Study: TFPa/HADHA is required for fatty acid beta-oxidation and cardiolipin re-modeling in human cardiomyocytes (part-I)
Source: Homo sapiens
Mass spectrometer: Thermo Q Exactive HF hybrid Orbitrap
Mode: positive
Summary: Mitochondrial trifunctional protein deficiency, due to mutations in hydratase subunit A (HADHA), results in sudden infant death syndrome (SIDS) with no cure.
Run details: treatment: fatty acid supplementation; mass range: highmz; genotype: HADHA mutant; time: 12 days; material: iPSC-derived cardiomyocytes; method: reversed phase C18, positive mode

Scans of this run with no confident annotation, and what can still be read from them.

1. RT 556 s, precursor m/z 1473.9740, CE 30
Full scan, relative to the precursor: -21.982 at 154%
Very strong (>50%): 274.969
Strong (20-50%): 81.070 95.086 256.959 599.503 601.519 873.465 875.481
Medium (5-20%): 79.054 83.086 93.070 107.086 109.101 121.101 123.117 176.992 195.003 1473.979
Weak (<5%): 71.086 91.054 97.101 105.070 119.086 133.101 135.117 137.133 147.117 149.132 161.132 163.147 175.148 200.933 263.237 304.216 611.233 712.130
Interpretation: Probably CL 72:7, C81H144O17P2, as [M+Na]+.
Assigned peaks: 1473.979: C81H144NaO17P2+ (precursor) | 274.969: C3H10NaO9P2+ | 256.959: C3H8NaO8P2+ | 195.003: C3H9NaO6P+ | 176.992: C3H7NaO5P+ | 123.117: C9H15+ | 121.101: C9H13+ | 109.101: C8H13+ | 107.086: C8H11+ | 97.101: C7H13+ | 95.086: C7H11+ | 93.070: C7H9+ | 83.086: C6H11+ | 81.070: C6H9+ | 79.054: C6H7+

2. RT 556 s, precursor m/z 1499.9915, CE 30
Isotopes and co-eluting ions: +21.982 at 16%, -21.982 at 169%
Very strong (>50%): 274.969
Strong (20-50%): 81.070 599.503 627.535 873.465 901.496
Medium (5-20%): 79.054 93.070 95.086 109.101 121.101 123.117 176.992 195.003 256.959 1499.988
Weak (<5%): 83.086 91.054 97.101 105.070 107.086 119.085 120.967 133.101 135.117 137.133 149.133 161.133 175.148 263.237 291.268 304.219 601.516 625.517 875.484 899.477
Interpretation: Ion formula probably C83H146NaO17P2+.
Assigned peaks: 1499.988: C83H146NaO17P2+ (precursor) | 274.969: C3H10NaO9P2+ | 256.959: C3H8NaO8P2+ | 195.003: C3H9NaO6P+ | 176.992: C3H7NaO5P+ | 123.117: C9H15+ | 121.101: C9H13+ | 109.101: C8H13+ | 95.086: C7H11+ | 93.070: C7H9+ | 91.054: C7H7+ | 81.070: C6H9+ | 79.054: C6H7+

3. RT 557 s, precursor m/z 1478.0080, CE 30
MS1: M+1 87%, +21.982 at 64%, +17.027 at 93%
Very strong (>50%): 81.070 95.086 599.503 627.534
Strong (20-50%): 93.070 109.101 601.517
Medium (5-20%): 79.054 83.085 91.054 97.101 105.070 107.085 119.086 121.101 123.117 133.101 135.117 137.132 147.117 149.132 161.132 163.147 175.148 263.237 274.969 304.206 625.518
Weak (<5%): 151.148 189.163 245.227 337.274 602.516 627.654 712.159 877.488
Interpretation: Ion formula probably C83H147O17P2+.
Assigned peaks: 263.237: C18H31O+ | 175.148: C13H19+ | 163.147: C12H19+ | 161.132: C12H17+ | 149.132: C11H17+ | 147.117: C11H15+ | 137.132: C10H17+ | 135.117: C10H15+ | 133.101: C10H13+ | 123.117: C9H15+ | 121.101: C9H13+ | 119.086: C9H11+ | 109.101: C8H13+ | 107.085: C8H11+ | 105.070: C8H9+ | 97.101: C7H13+ | 95.086: C7H11+ | 93.070: C7H9+ | 91.054: C7H7+ | 83.085: C6H11+ | 81.070: C6H9+ | 79.054: C6H7+

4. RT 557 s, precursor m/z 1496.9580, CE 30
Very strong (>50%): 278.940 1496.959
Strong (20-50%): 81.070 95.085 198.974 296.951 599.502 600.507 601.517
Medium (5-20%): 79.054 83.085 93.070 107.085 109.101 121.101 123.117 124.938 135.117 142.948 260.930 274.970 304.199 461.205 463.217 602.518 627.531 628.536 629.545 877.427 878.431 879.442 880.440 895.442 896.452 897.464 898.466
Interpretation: Low-mass fragments fit 135.117 C10H15+, 123.117 C9H15+, 121.101 C9H13+, 109.101 C8H13+, 107.085 C8H11+, 95.085 C7H11+, 93.070 C7H9+, 83.085 C6H11+, 81.070 C6H9+, 79.054 C6H7+. The spectrum may be mixed.

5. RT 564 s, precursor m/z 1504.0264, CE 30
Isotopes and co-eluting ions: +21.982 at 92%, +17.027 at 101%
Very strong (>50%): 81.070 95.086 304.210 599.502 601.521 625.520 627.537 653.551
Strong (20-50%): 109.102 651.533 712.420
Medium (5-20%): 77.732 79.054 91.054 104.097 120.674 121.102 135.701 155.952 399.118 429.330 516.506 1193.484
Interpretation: Probably CL 76:9, C85H148O17P2, as [M+H]+. Some main peaks are unassigned, so the spectrum may be mixed.

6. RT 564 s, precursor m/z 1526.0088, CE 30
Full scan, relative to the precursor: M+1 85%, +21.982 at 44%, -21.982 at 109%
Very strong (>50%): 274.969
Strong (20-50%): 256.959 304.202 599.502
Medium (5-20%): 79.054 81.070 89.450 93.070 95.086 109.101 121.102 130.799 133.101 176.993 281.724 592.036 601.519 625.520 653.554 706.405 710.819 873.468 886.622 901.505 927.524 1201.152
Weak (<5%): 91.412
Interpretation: Tentatively the lipid CL 76:9 (C85H148O17P2, [M+Na]+). Another ion of the same compound would help confirm this.
Assigned peaks: 274.969: C3H10NaO9P2+ | 256.959: C3H8NaO8P2+ | 176.993: C3H7NaO5P+ | 133.101: C10H13+ | 121.102: C9H13+ | 109.101: C8H13+ | 95.086: C7H11+ | 93.070: C7H9+ | 81.070: C6H9+ | 79.054: C6H7+

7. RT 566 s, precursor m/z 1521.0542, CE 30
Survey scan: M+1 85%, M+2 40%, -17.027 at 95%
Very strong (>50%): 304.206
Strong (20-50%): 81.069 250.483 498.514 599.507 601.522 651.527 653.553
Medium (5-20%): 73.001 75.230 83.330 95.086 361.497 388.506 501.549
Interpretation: Ion formula probably C85H152NO17P2+. Some main peaks are unassigned, so the spectrum may be mixed.

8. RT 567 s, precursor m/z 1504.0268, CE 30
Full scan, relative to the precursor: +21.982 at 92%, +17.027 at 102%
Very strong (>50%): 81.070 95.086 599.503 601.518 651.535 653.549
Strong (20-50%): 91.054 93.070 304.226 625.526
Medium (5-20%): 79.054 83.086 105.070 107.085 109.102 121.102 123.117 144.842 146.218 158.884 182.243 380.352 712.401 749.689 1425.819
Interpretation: Ion formula probably C85H149O17P2+. Some main peaks are unassigned, so the spectrum may be mixed.

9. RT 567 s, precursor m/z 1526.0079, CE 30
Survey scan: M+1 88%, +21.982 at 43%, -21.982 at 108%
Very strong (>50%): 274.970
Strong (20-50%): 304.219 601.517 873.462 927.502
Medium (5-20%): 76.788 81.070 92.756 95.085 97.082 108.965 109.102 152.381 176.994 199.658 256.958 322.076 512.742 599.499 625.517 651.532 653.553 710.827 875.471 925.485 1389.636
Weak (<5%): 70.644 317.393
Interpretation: Tentatively the lipid CL 76:9 (C85H148O17P2, [M+Na]+). Another ion of the same compound would help confirm this.
Assigned peaks: 304.219: C23H28+• | 274.970: C3H10NaO9P2+ | 256.958: C3H8NaO8P2+ | 95.085: C7H11+ | 81.070: C6H9+

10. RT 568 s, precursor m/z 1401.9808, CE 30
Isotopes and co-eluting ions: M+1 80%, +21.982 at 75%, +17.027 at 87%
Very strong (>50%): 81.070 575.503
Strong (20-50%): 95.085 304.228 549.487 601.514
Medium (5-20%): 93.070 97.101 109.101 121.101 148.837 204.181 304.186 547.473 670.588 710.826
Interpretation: Ion formula probably C77H143O17P2+. This spectrum alone may not be enough to confirm it. Some main peaks are unassigned, so the spectrum may be mixed.

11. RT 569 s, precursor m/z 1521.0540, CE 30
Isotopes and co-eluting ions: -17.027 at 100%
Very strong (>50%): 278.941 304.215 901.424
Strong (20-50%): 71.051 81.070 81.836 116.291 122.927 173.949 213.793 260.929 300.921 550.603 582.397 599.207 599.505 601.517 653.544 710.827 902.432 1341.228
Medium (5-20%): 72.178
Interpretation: Ion formula probably C85H152NO17P2+. Some main peaks are unassigned, so the spectrum may be mixed.

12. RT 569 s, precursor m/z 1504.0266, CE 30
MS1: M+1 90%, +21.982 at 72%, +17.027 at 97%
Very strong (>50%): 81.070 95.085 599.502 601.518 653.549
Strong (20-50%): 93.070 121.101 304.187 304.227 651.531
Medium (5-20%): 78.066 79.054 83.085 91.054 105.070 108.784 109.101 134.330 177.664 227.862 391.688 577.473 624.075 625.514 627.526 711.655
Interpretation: Ion formula probably C85H149O17P2+. Some main peaks are unassigned, so the spectrum may be mixed.

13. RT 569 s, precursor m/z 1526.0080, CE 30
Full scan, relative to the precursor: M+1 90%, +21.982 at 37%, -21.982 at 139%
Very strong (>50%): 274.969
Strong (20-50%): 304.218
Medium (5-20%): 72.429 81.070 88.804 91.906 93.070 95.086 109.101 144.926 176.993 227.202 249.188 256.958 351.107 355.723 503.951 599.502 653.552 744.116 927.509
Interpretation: Tentatively the lipid CL 76:9 (C85H148O17P2, [M+Na]+). Another ion of the same compound would help confirm this.
Assigned peaks: 304.218: C23H28+• | 274.969: C3H10NaO9P2+ | 256.958: C3H8NaO8P2+ | 227.202: C14H27O2+ | 176.993: C3H7NaO5P+ | 109.101: C8H13+ | 95.086: C7H11+ | 93.070: C7H9+ | 81.070: C6H9+

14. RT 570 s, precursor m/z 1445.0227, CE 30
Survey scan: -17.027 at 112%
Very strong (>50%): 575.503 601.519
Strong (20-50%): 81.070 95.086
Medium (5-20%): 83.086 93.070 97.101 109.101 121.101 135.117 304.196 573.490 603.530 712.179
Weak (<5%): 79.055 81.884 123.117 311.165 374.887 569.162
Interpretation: The ion is C79H148NO17P2+. Some main peaks are unassigned, so the spectrum may be mixed.

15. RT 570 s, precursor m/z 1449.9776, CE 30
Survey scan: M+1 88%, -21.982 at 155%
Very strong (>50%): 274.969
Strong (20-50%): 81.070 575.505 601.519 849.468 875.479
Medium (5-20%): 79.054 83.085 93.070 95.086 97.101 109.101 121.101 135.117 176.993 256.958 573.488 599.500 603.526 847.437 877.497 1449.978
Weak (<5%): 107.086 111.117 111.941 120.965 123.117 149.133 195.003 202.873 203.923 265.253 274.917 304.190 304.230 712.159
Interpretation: Ion formula probably C79H144NaO17P2+.
Assigned peaks: 1449.978: C79H144NaO17P2+ (precursor) | 274.969: C3H10NaO9P2+ | 256.958: C3H8NaO8P2+ | 176.993: C3H7NaO5P+ | 135.117: C10H15+ | 123.117: C9H15+ | 121.101: C9H13+ | 109.101: C8H13+ | 97.101: C7H13+ | 95.086: C7H11+ | 93.070: C7H9+ | 83.085: C6H11+ | 81.070: C6H9+ | 79.054: C6H7+
